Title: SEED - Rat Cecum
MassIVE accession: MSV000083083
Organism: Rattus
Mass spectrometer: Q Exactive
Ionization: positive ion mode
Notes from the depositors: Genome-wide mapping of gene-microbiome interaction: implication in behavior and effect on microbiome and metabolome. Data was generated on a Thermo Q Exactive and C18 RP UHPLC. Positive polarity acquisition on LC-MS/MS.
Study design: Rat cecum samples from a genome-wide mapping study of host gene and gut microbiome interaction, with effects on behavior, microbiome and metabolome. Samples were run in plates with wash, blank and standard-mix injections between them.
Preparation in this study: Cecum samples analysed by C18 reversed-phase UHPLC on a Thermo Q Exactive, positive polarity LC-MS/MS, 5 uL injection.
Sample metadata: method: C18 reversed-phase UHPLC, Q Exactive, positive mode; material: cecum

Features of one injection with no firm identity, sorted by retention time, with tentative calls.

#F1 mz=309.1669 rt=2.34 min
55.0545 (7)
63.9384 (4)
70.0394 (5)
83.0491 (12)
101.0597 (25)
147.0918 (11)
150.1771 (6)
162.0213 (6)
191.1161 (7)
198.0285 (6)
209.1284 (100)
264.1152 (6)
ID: Fragments with one fitting formula: 147.0918 C9H11N2+, 101.0597 C5H9O2+, 83.0491 C5H7O+, 55.0545 C4H7+. Tentative formulas, best first: C13H21N6O3+ 0.31. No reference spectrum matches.

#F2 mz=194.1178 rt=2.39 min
58.0656 (24) "C3H8N+"
70.9420 (1)
71.9522 (9)
107.0487 (5) "C7H7O+"
111.9681 (5)
112.9782 (3)
121.0649 (2)
129.9794 (2)
130.9891 (3)
133.1011 (7) "C10H13+"
135.0440 (67) "C8H7O2+"
136.0477 (2)
194.1174 (100) "precursor"
ID: Tentatively (4-carboxyphenyl)methyl-trimethylazanium, C[N+](C)(C)Cc1ccc(C(=O)O)cc1 (C11H16NO2, [M]+).
Ranked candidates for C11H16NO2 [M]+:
(4-carboxyphenyl)methyl-trimethylazanium, C[N+](C)(C)Cc1ccc(C(=O)O)cc1, p=0.57
(3-carboxyphenyl)methyl-trimethylazanium, C[N+](C)(C)Cc1cccc(C(=O)O)c1, p=0.06
not listed, p=0.37

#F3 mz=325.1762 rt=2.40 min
55.0547 (3) "C4H7+"
83.0492 (2) "C5H7O+"
101.0597 (4) "C5H9O2+"
125.0710 (1) "C6H9N2O+"
126.0550 (2) "C6H8NO2+"
189.1015 (1) "C11H13N2O+"
207.1127 (11) "C11H15N2O2+"
225.1235 (10) "C11H17N2O3+"
226.1268 (1)
307.1646 (4) "C16H23N2O4+"
325.1755 (100) "precursor"
ID: Best ion formula, uncertain: C16H25N2O5+. A better scan would help confirm this.

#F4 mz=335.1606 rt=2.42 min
55.0548 (5) "C4H7+"
70.0654 (4) "C4H8N+"
190.9541 (5)
235.1075 (33) "C12H15N2O3+"
267.7455 (4)
335.1606 (100) "precursor"
ID: Best ion formula, uncertain: C17H23N2O5+. A better scan would help confirm this.
Ranked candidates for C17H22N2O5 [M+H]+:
tert-butyl 2-(4-nitrobenzoyl)piperidine-1-carboxylate, CC(C)(C)OC(=O)N1CCCCC1C(=O)c1ccc([N+](=O)[O-])cc1, p=0.14
not listed, p=0.86

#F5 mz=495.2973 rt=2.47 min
53.9521 (7)
61.0875 (6)
71.8821 (6)
84.0808 (12) "C5H10N+"
90.0194 (7) "C2H4NO3+"
100.0756 (13) "C5H10NO+"
112.1119 (31) "C7H14N+"
155.1176 (16) "C8H15N2O+"
452.2578 (8)
466.2681 (18)
478.2664 (10)
495.2977 (100) "precursor"
ID: C28H39N4O4+; most likely C28H38N4O4 as [M+H]+. No structure assigned.
Ranked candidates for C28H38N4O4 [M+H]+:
O=C1CC2NCCCNCCCCN(CCCN1)C(=O)CCc1ccc(O)c(c1)Oc1ccc2cc1 (in silico), p=0.13
O=C1CC(c2ccc(O)cc2)NCCCNCCCCN(C(=O)C=Cc2ccc(O)cc2)CCCN1, p=0.03
not listed, p=0.84

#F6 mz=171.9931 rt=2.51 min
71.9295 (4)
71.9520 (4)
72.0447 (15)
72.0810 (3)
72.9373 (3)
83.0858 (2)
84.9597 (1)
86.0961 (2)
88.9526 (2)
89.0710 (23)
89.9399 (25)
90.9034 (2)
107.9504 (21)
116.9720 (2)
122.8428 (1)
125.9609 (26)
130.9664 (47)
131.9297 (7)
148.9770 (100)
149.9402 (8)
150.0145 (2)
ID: Reads as inorganic or metal-containing ion.

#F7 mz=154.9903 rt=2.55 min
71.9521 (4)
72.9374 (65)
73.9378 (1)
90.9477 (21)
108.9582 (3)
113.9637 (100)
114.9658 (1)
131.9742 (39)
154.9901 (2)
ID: Reads as inorganic or metal-containing ion.

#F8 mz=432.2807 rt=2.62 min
56.0297 (3)
70.0653 (5)
73.0648 (3)
86.0963 (3)
87.0441 (3)
89.0597 (100) "C4H9O2+"
133.0858 (66) "C6H13O3+"
177.1124 (16) "C8H17O4+"
237.8771 (3)
262.7218 (3)
415.2548 (11) "C18H39O10+"
ID: [M+NH4]+ of C18H38O10, probably Nonaethylene glycol, OCCOCCOCCOCCOCCOCCOCCOCCOCCO. Likely class: Organooxygen compounds.
Ranked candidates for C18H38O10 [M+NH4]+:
Nonaethylene glycol, OCCOCCOCCOCCOCCOCCOCCOCCOCCO, p=0.87
not listed, p=0.13
